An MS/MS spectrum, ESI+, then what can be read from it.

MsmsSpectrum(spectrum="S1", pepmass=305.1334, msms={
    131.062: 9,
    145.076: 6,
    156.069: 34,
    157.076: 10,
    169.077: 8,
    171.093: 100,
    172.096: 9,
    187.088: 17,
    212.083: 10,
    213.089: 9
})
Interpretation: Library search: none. No confident formula. Observed at 178 s.

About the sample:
Mass spectrometer: impact
Extract: aerosol headspace collection
Method: injection 5 uL
Material: sea spray aerosol
Title: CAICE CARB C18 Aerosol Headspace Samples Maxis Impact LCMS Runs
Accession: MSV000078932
